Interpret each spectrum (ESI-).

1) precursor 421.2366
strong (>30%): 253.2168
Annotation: Likely formula C20H39O7P ([M-H]-, ion C20H38O7P-). A better scan would help confirm this. Estimated probability 0.90. RT 7.5 min. CE 30.
Annotated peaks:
  253.2168: C16H29O2-
Ranked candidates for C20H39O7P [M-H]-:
  CCCCCCC=CCCCCCCCC(=O)OCC(O)COP(=O)(O)OC (in silico), p=16%
  CCCCCCC=CCCCCCCCC(=O)OC(CO)COP(=O)(O)OC (in silico), p=3%
  something else, p=81%

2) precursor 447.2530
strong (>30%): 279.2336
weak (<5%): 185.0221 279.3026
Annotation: [M-H]- of C22H41O7P; a weak lead is CCCCCC=CCC=CCCCCCCCC(=O)OCC(O)COP(=O)(O)OC or something close to it. Class: Glycerophospholipids. Estimated probability 0.56. RT 7.9 min. CE 30.
Annotated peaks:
  279.2336: C18H31O2-
Ranked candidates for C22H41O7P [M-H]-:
  CCCCCC=CCC=CCCCCCCCC(=O)OCC(O)COP(=O)(O)OC, p=56%
  CCCCCC=CCC=CCCCCCCCC(=O)OC(CO)COP(=O)(O)OC (in silico), p=6%
  something else, p=38%

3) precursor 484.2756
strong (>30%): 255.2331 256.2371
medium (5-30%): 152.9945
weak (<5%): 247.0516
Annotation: The ion is C22H44O9P-. The selected precursor is its M+1 isotope peak. RT 7.6 min. CE 30.

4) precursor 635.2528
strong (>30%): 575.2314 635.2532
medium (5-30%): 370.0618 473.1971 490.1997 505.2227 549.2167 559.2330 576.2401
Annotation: Neutral losses: C6H10O5 to 473.1971. Formula candidates: C36H35N4O7-, score 0.23. RT 7.5 min. CE 30.

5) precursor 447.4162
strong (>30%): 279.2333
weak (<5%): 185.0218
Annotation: Likely multiply charged ion. This ion alone may not settle the call. Estimated probability 0.90. The spectrum may be mixed. RT 7.9 min. CE 30.

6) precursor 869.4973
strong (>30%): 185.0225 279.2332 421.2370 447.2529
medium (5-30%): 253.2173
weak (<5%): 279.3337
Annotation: Ion formula probably C43H79ClO13P-. This ion alone may not settle the call. Estimated probability 0.70. RT 8.0 min. CE 30.
Annotated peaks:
  253.2173: C16H29O2-
  279.2332: C18H31O2-

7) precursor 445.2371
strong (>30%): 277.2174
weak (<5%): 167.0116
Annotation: Ion formula probably C22H38O7P-. Estimated probability 0.54. The spectrum may be mixed. RT 8.0 min. CE 30.
Annotated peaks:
  277.2174: C18H29O2-

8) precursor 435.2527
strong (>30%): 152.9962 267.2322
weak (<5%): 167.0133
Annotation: Likely the lipid LPA 18:1 (C21H41O7P, [M-H]-). Estimated probability 0.86. RT 8.0 min. CE 30.
Annotated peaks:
  152.9962: C3H6O5P-
  267.2322: C17H31O2-

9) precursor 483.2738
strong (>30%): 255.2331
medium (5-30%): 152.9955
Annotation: Tentatively the lipid LPG 16:0 (C22H45O9P, [M-H]-). Estimated probability 0.65. RT 7.8 min. CE 30.
Annotated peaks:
  152.9955: C3H6O5P-
  255.2331: C16H31O2-

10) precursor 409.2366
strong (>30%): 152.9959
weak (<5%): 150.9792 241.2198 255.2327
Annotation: Likely the lipid LPA 16:0 (C19H39O7P, [M-H]-). Estimated probability 0.80. RT 7.8 min. CE 30.
Annotated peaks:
  150.9792: C3H4O5P-
  152.9959: C3H6O5P-
  255.2327: C16H31O2-

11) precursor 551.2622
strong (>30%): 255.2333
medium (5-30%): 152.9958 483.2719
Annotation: Likely the lipid LPG 16:0 (C22H45O9P, [M-H+HCOONa]-). This ion alone may not settle the call. Estimated probability 0.75. RT 7.7 min. CE 30.
Annotated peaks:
  255.2333: C16H31O2-
  483.2719: C22H44O9P- (CHNaO2 lost)

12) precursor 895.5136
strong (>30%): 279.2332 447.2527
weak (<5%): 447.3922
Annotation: Ion formula probably C44H81O14P2-. Estimated probability 0.60. RT 8.0 min. CE 30.
Annotated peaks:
  279.2332: C18H31O2-

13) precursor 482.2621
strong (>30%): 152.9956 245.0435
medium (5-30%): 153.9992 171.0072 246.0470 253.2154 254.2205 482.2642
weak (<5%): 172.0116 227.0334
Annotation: Tentatively the lipid LPG 16:1 (C22H43O9P, [M-H]-). The selected precursor is its M+1 isotope peak. Estimated probability 0.60. RT 7.7 min. CE 30.

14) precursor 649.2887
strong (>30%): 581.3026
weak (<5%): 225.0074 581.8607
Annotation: The ion is C28H50NaO13S-. This ion alone may not settle the call. RT 7.7 min. CE 30.

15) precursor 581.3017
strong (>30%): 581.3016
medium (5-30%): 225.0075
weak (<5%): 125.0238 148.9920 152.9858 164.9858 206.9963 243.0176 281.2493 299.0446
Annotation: Tentatively the lipid SQMG 18:1 (C27H50O11S, [M-H]-). Estimated probability 0.59. RT 7.8 min. CE 30.
Annotated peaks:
  125.0238: C6H5O3-
  148.9920: C4H5O4S-
  152.9858: C3H5O5S-
  164.9858: C4H5O5S-
  206.9963: C6H7O6S-
  225.0075: C6H9O7S-
  243.0176: C6H11O8S-
  299.0446: C9H15O9S-
  581.3016: C27H49O11S- precursor

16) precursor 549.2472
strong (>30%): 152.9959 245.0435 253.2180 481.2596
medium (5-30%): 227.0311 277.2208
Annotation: Likely the lipid LPG 16:1 (C22H43O9P, [M-H+HCOONa]-). This ion alone may not settle the call. Estimated probability 0.82. RT 7.6 min. CE 30.

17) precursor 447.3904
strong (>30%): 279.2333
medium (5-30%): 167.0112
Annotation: Likely multiply charged ion. This ion alone may not settle the call. Estimated probability 0.90. The spectrum may be mixed. RT 8.1 min. CE 30.

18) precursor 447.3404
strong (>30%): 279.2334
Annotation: Formula candidates: C28H48O2P-, score 0.24. The spectrum may be mixed. RT 8.0 min. CE 30.

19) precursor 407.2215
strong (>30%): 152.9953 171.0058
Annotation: Likely the lipid LPA 16:1 (C19H37O7P, [M-H]-). Estimated probability 0.83. RT 7.6 min. CE 30.
Annotated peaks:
  152.9953: C3H6O5P-
  171.0058: C3H8O6P-

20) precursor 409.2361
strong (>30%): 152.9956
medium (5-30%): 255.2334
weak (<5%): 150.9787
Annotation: Likely the lipid LPA 16:0 (C19H39O7P, [M-H]-). Estimated probability 0.84. RT 7.6 min. CE 30.
Annotated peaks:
  152.9956: C3H6O5P-
  255.2334: C16H31O2-

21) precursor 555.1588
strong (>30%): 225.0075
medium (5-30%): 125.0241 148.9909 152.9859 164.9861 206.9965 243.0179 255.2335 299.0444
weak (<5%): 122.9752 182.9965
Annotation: Formula candidates: C22H35O12S2-, score 0.93. If C22H35O12S2-: fragment formulas: 299.0444 C9H15O9S-, 255.2335 C16H31O2-, 243.0179 C6H11O8S-, 225.0075 C6H9O7S-, 206.9965 C6H7O6S-, 182.9965 C4H7O6S-, 164.9861 C4H5O5S-, 152.9859 C3H5O5S-, 148.9909 C4H5O4S-, 125.0241 C6H5O3-, 122.9752 C2H3O4S-. The spectrum may be mixed. RT 7.5 min. CE 30.

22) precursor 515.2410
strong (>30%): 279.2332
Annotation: Likely formula C22H41O7P ([M-H+HCOONa]-, ion C23H41NaO9P-). This ion alone may not settle the call. Estimated probability 0.74. RT 7.9 min. CE 30.
Annotated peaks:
  279.2332: C18H31O2-

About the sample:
Source: Ipomoea batatas
Instrument: Shimadzu LCMS-9030
Preparation in this study: Leaves ground in liquid nitrogen, extracted with 80% ice-cold methanol, sonicated, centrifuged, filtered (0.22 µm). Reversed-phase C18 UHPLC, Shimadzu LCMS-9030 qTOF, negative mode.
Study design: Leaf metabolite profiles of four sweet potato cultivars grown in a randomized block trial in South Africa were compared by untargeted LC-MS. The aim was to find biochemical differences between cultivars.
Strain: Bellevue
Material: leaves
Extract: 80% methanol
Method: reversed-phase C18, negative mode, Shimadzu LCMS-9030 qTOF
Title: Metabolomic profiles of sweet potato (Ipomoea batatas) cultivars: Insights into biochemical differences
